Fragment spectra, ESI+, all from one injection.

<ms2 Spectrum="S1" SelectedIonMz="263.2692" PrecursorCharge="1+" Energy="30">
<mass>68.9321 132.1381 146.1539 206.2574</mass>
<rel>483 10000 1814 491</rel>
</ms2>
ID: Best ion formula, uncertain: C14H35N2O2+. A better scan would help confirm this. tR 1300 s.
Peaks: 132.1381 C7H18NO+; 146.1539 C8H20NO+

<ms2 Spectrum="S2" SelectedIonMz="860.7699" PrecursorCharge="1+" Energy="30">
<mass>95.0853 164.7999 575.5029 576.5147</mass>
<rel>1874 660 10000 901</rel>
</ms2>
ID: Ion C54H102NO6+, likely [M+NH4]+ of C54H98O6; structure open. Class: Glycerolipids. tR 1300 s.
Peaks: 95.0853 C7H11+; 575.5029 C37H67O4+

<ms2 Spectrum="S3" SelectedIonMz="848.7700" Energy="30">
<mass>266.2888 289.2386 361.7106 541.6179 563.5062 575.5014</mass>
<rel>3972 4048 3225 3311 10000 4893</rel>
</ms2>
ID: Best ion formula, uncertain: C53H102NO6+. tR 1300 s.

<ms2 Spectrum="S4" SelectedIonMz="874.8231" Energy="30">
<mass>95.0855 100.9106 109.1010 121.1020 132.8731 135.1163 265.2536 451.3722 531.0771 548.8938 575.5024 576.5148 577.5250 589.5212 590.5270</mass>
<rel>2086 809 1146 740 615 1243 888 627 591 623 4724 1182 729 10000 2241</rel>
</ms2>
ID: Small ions: 135.1163 C10H15+, 109.1010 C8H13+, 95.0855 C7H11+. The spectrum may be mixed. tR 1300 s.

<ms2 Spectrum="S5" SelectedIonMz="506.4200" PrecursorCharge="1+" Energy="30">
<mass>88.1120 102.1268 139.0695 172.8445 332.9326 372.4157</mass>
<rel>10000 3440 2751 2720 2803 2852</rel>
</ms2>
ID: Best ion formula, uncertain: C31H56NO4+. A better scan would help confirm this. tR 1300 s.
Peaks: 88.1120 C5H14N+; 102.1268 C6H16N+

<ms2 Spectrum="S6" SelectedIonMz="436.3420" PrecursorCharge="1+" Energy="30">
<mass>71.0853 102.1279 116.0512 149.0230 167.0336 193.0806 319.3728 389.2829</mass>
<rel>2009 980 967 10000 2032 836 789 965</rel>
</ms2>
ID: Ion C26H46NO4+, likely [M+NH4]+ of C26H42O4; structure open. Class: Benzene and substituted derivatives. tR 1301 s.
Ranked candidates for C26H42O4 [M+NH4]+: Dinonyl phthalate, CCCCCCCCCOC(=O)c1ccccc1C(=O)OCCCCCCCCC, p=11%; Octyl decyl phthalate, CCCCCCCCCCOC(=O)c1ccccc1C(=O)OCCCCCCCC, p=5%; 1-O-heptyl 2-O-undecyl benzene-1,2-dicarboxylate, CCCCCCCCCCCOC(=O)c1ccccc1C(=O)OCCCCCCC, p=4%; bis(2-ethylheptyl) benzene-1,2-dicarboxylate, CCCCCC(CC)COC(=O)c1ccccc1C(=O)OCC(CC)CCCCC, p=3%; not listed, p=77%
Peaks: 71.0853 C5H11+; 149.0230 C8H5O3+; 167.0336 C8H7O4+

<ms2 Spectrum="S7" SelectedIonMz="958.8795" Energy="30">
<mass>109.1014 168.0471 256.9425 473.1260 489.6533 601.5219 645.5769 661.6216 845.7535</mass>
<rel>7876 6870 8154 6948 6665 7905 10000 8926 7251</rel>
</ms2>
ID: Best ion formula, uncertain: C61H116NO6+. tR 1301 s.

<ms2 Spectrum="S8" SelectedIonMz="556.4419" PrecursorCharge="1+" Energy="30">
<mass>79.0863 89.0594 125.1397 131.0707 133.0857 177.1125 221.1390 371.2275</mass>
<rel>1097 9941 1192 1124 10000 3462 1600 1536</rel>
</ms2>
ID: [M+NH4]+ of C28H58O9; probably Octaethylene glycol monododecyl ether, CCCCCCCCCCCCOCCOCCOCCOCCOCCOCCOCCOCCO or a near isomer. Class: Organooxygen compounds. tR 1301 s.
Ranked candidates for C28H58O9 [M+NH4]+: Octaethylene glycol monododecyl ether, CCCCCCCCCCCCOCCOCCOCCOCCOCCOCCOCCOCCO, p=74%; not listed, p=26%
Peaks: 89.0594 C4H9O2+; 131.0707 C6H11O3+; 133.0857 C6H13O3+; 177.1125 C8H17O4+; 371.2275 C16H35O9+

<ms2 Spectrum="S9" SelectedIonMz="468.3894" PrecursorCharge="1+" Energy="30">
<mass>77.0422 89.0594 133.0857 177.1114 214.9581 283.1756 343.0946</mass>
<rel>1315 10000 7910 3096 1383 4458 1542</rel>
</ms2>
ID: Ion C24H54NO7+, likely [M+NH4]+ of C24H50O7; structure open. Class: Organooxygen compounds. tR 1301 s.
Ranked candidates for C24H50O7 [M+NH4]+: Hexaethylene glycol monododecyl ether, CCCCCCCCCCCCOCCOCCOCCOCCOCCOCCO, p=15%; CCCCCCCCCCC(C)OCCOCCOCCOCCOCCOCCO (in silico), p=5%; CCCCCCCC(CCCC)OCCOCCOCCOCCOCCOCCO, p=4%; not listed, p=76%

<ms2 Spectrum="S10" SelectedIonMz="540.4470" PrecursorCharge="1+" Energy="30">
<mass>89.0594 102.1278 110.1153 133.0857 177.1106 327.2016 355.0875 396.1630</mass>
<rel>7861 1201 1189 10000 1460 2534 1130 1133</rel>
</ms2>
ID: [M+NH4]+ of C28H58O8; a weak lead is CCCCCCCCCCCCCCOCCOCCOCCOCCOCCOCCOCCO or something close to it. Class: Organooxygen compounds. tR 1301 s.
Ranked candidates for C28H58O8 [M+NH4]+: CCCCCCCCCCCCCCOCCOCCOCCOCCOCCOCCOCCO, p=59%; not listed, p=41%
Peaks: 327.2016 C14H31O8+

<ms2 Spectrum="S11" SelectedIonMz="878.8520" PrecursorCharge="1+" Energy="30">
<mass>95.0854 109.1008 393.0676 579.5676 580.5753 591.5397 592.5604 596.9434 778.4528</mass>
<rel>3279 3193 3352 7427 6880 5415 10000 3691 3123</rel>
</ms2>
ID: Best ion formula, uncertain: C56H112NO5+. tR 1301 s.

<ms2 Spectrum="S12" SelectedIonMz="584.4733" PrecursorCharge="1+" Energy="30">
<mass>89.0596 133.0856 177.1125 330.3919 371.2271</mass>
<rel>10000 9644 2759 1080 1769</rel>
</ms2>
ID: [M+NH4]+ of C30H62O9; a weak lead is CCCCCCCCCCCCCCOCCOCCOCCOCCOCCOCCOCCOCCO or something close to it. Class: Organooxygen compounds. tR 1301 s.
Ranked candidates for C30H62O9 [M+NH4]+: CCCCCCCCCCCCCCOCCOCCOCCOCCOCCOCCOCCOCCO, p=60%; not listed, p=40%
Peaks: 89.0596 C4H9O2+; 133.0856 C6H13O3+; 177.1125 C8H17O4+; 371.2271 C16H35O9+

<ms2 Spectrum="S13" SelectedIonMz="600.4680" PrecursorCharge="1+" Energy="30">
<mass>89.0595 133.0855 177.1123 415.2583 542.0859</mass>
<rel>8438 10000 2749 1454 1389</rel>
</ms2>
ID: [M+NH4]+ of C30H62O10; probably Polidocanol, CCCCCCCCCCCCOCCOCCOCCOCCOCCOCCOCCOCCOCCO or a near isomer. Class: Organooxygen compounds. tR 1301 s.
Ranked candidates for C30H62O10 [M+NH4]+: Polidocanol, CCCCCCCCCCCCOCCOCCOCCOCCOCCOCCOCCOCCOCCO, p=72%; not listed, p=28%
Peaks: 89.0595 C4H9O2+; 133.0855 C6H13O3+; 177.1123 C8H17O4+

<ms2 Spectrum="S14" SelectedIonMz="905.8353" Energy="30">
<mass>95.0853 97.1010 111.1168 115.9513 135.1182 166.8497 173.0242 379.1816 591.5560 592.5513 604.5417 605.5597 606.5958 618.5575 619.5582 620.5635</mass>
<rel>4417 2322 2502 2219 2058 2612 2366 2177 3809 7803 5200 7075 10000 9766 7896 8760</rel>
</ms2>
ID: The ion is C57H110NO6+. The selected precursor is its M+1 isotope peak. The spectrum may be mixed. tR 1301 s.

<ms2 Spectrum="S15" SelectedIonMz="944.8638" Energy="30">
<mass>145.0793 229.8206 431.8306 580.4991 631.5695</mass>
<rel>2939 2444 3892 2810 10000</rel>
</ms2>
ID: Best ion formula, uncertain: C60H114NO6+. The spectrum may be mixed. tR 1301 s.

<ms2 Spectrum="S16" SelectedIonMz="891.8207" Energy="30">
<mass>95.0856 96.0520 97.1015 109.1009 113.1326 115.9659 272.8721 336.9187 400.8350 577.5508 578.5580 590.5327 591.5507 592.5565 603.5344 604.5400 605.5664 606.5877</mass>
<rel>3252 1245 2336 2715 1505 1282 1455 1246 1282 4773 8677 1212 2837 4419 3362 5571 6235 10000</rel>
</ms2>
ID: Best ion formula, uncertain: C56H108NO6+. The selected precursor is its M+1 isotope peak. The spectrum may be mixed. tR 1301 s.

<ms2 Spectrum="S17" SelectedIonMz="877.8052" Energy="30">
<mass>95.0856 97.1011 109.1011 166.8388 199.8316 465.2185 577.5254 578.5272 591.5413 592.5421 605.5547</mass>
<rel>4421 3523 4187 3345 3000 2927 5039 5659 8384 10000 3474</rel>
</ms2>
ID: Best ion formula, uncertain: C55H106NO6+. The spectrum may be mixed. tR 1301 s.

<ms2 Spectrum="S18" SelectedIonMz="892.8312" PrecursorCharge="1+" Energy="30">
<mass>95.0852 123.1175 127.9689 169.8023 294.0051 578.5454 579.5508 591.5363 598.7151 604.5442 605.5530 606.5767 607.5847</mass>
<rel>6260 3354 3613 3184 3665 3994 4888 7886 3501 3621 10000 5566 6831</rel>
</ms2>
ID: Best ion formula, uncertain: C56H110NO6+. The spectrum may be mixed. tR 1302 s.

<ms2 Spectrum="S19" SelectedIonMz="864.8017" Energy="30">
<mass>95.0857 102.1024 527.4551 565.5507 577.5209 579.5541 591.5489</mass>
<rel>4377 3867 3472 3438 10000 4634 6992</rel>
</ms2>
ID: Best ion formula, uncertain: C54H106NO6+. The spectrum may be mixed. tR 1302 s.

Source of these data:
Organism or sample type: Caenorhabditis elegans
Instrument: Thermo Orbitrap ID-X Tribrid
Sample: genotype: osm-8(dr170) ptr-23(dr180) double mutant; method: positive mode lipidomics, C18; time: day 1 adult; material: whole worms (day 1 adults); medium: NGM plates with OP50, 51 mM NaCl; sample source: C.Elegans tissue
Project: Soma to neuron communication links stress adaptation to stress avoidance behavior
